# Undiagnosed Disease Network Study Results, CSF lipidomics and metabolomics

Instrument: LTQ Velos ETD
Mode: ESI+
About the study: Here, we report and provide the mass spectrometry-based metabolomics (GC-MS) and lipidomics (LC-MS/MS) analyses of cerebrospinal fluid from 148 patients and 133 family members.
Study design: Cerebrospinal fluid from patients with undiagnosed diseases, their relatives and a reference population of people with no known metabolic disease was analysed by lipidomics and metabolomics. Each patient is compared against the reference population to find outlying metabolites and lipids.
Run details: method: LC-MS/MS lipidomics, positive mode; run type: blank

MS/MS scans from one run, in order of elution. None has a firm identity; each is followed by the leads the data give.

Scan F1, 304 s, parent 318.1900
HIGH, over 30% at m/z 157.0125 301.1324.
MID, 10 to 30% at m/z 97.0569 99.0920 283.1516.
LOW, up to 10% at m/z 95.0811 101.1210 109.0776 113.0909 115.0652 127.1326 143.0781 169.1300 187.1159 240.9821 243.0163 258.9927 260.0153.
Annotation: Ion formula C15H28NO6+; adduct and structure open. A better scan would help confirm this. Much of the strong signal is not assigned to this ion.

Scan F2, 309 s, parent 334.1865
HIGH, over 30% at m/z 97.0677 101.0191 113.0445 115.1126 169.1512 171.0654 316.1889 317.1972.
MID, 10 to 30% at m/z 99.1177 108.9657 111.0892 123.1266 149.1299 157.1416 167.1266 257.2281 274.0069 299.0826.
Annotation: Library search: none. No formula scored well. By mass alone: 115.1126 C7H15O+, 99.1177 C7H15+.

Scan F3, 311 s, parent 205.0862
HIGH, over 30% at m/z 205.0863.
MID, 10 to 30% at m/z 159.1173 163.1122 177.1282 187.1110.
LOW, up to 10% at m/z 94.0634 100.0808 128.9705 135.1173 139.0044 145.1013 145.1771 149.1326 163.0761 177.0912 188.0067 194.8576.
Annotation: Best ion formula, uncertain: C12H13O3+. A better scan would help confirm this.

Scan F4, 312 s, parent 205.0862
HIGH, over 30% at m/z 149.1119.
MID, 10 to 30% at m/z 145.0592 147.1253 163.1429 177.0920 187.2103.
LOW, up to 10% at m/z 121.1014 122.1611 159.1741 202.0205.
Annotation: Best ion formula, uncertain: C12H13O3+. A better scan would help confirm this. Much of the strong signal is not assigned to this ion.

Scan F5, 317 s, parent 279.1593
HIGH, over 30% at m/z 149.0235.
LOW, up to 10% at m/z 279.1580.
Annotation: Tentatively Dibutyl phthalate, CCCCOC(=O)c1ccccc1C(=O)OCCCC or a related isomer (C16H22O4, [M+H]+). Estimated probability 0.52.
Structure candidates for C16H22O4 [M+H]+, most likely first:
  Dibutyl phthalate, CCCCOC(=O)c1ccccc1C(=O)OCCCC, p=52%
  Diisobutyl phthalate, CC(C)COC(=O)c1ccccc1C(=O)OCC(C)C, p=7%
  MEHP, CCCCC(CC)COC(=O)c1ccccc1C(=O)O, p=5%
  other, p=36%

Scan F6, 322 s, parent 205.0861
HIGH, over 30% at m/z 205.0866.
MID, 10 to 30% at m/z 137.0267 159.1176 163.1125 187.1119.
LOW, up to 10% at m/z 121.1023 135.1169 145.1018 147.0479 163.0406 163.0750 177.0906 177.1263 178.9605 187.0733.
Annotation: Best ion formula, uncertain: C12H13O3+. A better scan would help confirm this.

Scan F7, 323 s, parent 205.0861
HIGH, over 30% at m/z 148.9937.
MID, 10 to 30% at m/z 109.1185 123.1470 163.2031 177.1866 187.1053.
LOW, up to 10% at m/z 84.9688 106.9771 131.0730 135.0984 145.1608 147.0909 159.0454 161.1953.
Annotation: Best ion formula, uncertain: C12H13O3+. A better scan would help confirm this. Much of the strong signal is not assigned to this ion.

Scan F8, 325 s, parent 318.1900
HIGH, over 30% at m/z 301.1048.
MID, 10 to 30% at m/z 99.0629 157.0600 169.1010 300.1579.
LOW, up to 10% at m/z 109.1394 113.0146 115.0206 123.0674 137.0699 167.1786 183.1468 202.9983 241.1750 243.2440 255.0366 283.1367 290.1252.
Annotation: Ion formula C15H28NO6+; adduct and structure open. A better scan would help confirm this. Much of the strong signal is not assigned to this ion.

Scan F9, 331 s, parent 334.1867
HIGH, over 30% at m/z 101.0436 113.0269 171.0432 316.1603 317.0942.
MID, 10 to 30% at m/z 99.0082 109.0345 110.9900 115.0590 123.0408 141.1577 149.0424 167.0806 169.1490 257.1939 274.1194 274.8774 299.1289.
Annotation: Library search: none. No formula scored well. By mass alone: 99.0082 C4H3O3+.

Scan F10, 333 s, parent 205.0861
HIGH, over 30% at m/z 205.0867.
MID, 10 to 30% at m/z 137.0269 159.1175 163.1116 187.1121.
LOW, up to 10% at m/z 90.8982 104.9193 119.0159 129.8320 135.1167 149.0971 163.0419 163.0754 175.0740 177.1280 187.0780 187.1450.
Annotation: Best ion formula, uncertain: C12H13O3+. A better scan would help confirm this.

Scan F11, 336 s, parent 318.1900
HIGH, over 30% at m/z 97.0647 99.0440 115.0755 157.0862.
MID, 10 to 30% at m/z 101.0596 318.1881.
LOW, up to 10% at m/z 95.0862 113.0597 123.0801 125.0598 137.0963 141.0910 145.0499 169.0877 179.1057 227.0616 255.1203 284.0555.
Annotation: Peaks explained: 157.0862 C8H13O3+, 115.0755 C6H11O2+, 99.0440 C5H7O2+, 97.0647 C6H9O+. Likely formula C15H24O6 ([M+NH4]+, ion C15H28NO6+). Estimated probability 0.87.
Structure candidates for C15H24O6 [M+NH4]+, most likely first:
  CC=COC1C(C2COC(C)(C)O2)OC2OC(C)(C)OC21, p=11%
  other, p=89%

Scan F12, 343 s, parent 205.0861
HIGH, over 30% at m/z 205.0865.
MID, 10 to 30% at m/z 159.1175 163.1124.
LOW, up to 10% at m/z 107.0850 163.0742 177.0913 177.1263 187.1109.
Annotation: Best ion formula, uncertain: C12H13O3+. A better scan would help confirm this.

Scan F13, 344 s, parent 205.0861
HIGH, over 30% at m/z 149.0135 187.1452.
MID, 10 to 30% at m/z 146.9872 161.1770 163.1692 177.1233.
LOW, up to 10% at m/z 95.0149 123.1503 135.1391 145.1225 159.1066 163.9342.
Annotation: Best ion formula, uncertain: C12H13O3+. Possibly formed in the source. Much of the strong signal is not assigned to this ion.

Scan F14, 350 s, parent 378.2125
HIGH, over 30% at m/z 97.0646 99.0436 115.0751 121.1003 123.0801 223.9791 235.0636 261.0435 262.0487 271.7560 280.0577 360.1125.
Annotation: Best ion formula, uncertain: C17H32NO8+. The call may need more than this one scan.

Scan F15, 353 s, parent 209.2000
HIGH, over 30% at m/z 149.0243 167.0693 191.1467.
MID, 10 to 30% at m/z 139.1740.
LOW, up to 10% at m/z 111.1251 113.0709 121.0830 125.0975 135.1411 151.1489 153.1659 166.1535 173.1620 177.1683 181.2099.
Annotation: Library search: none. No formula scored well.

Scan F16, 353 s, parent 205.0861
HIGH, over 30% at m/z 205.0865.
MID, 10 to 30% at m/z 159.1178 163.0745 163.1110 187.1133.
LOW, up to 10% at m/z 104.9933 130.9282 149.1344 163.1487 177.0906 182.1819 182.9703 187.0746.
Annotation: Best ion formula, uncertain: C12H13O3+. A better scan would help confirm this.

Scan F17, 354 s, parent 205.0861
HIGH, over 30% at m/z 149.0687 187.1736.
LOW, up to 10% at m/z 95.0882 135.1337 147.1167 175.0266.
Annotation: Best ion formula, uncertain: C12H13O3+. A better scan would help confirm this. Much of the strong signal is not assigned to this ion.

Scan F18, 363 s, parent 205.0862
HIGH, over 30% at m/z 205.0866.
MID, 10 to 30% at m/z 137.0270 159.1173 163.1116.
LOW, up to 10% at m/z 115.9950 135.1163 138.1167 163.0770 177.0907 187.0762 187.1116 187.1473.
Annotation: Peaks explained: 187.0762 C12H11O2+, 177.0907 C11H13O2+, 163.0770 C10H11O2+. Best ion formula, uncertain: C12H13O3+.

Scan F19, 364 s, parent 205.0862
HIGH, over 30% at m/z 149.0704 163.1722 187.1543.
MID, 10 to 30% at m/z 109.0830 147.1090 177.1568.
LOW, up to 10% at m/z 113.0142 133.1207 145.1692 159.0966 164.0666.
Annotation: Best ion formula, uncertain: C12H13O3+. A better scan would help confirm this. Much of the strong signal is not assigned to this ion.

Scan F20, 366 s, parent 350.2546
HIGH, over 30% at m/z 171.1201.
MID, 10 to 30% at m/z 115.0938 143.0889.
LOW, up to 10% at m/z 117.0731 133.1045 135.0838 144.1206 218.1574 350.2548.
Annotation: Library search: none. Formula candidates: C18H40NOS2+ (82% of fragment height).

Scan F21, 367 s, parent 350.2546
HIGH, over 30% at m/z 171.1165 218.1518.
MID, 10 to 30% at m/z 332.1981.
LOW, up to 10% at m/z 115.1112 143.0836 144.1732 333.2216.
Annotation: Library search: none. Formula candidates: C17H36NO6+ (56% of fragment height).

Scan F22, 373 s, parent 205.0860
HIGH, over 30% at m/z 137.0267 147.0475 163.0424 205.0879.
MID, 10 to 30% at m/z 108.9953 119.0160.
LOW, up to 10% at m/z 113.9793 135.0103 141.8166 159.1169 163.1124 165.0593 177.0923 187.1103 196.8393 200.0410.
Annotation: Best ion formula, uncertain: C12H13O3+.

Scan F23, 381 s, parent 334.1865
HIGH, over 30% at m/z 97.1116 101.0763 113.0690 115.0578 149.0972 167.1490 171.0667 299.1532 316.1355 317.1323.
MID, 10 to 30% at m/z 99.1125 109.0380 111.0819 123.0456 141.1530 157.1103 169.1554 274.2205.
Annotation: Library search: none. No formula scored well. By mass alone: 149.0972 C10H13O+, 123.0456 C7H7O2+, 111.0819 C7H11O+.

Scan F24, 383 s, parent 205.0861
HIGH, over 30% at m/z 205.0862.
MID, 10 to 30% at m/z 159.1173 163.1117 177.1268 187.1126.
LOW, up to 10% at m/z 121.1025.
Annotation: Best ion formula, uncertain: C12H13O3+. A better scan would help confirm this.

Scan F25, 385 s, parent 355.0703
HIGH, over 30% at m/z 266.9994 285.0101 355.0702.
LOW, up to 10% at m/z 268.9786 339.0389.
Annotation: Likely siloxane background ion. Estimated probability 0.95.
